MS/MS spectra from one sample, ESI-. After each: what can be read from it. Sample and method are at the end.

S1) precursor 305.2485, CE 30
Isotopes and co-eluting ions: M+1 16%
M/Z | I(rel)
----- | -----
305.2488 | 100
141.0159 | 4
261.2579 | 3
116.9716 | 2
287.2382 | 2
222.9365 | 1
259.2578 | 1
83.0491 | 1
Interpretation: Ion formula C20H33O2-; adduct and structure open. tR 134 s.

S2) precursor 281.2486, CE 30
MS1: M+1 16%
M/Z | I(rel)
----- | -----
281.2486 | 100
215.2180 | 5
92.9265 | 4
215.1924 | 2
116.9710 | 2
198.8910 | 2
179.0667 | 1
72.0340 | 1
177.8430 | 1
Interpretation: Ion formula C18H33O2-; adduct and structure open. A better scan would help confirm this. tR 125 s.

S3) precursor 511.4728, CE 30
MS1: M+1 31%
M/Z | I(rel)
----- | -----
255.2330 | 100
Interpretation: Tentative composition C32H63O4-. tR 132 s.
Annotated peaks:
- 255.2330 C16H31O2-

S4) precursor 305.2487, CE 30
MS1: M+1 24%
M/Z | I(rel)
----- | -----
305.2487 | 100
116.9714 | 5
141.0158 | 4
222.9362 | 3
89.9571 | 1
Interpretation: Ion formula C20H33O2-; adduct and structure open. A better scan would help confirm this. tR 125 s.

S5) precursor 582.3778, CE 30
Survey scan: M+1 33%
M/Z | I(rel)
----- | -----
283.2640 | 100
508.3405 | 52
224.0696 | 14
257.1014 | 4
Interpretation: Likely the lipid LPC 18:0 (C26H54NO7P, [M+CH3COO]-). tR 126 s.
Annotated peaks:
- 508.3405 C25H51NO7P- loss of C3H6O2
- 283.2640 C18H35O2-
- 224.0696 C7H15NO5P-

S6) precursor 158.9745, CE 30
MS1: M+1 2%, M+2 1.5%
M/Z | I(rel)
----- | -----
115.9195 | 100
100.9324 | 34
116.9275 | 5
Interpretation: Reads as inorganic or metal-containing ion. tR 127 s.

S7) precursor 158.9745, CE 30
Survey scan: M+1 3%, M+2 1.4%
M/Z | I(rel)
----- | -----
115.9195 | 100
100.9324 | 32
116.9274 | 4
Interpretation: Reads as inorganic or metal-containing ion. tR 132 s.

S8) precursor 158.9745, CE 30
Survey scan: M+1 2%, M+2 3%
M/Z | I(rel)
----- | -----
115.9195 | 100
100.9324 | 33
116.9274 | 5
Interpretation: Reads as inorganic or metal-containing ion. tR 125 s.

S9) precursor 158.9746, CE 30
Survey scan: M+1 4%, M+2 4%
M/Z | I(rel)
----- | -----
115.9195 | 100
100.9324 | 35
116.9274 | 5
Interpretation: Reads as inorganic or metal-containing ion. tR 130 s.

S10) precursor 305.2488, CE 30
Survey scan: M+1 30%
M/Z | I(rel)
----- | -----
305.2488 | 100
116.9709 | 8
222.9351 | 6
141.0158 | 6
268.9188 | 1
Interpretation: Ion formula C20H33O2-; adduct and structure open. A better scan would help confirm this. tR 130 s.

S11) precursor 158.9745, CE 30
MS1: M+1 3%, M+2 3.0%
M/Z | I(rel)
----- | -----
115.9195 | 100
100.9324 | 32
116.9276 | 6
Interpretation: Reads as inorganic or metal-containing ion. tR 123 s.

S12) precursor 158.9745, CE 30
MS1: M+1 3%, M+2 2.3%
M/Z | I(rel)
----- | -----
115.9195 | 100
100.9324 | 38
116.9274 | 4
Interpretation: Reads as inorganic or metal-containing ion. tR 135 s.

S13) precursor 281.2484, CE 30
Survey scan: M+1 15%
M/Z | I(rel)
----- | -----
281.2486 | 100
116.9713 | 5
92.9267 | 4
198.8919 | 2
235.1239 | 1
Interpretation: Tentative composition C18H33O2-. tR 128 s.

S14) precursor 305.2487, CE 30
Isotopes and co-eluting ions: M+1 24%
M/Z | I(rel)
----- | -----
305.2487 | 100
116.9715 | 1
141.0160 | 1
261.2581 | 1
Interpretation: Ion formula C20H33O2-; adduct and structure open. A better scan would help confirm this. tR 127 s.

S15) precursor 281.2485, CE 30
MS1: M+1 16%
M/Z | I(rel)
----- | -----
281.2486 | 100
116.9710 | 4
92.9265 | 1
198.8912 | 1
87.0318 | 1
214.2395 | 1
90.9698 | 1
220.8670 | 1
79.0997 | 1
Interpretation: Ion formula C18H33O2-; adduct and structure open. A better scan would help confirm this. tR 131 s.

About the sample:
Species: Homo sapiens
Mass spectrometer: Thermo Q Exactive HF hybrid Orbitrap
Preparation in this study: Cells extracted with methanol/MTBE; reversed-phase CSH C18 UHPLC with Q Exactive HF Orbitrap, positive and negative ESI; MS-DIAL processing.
This injection: mass range: lowmz; treatment: fatty acid supplementation; method: reversed phase C18, negative mode; genotype: HADHA knockout; material: iPSC-derived cardiomyocytes; time: 6 days
Data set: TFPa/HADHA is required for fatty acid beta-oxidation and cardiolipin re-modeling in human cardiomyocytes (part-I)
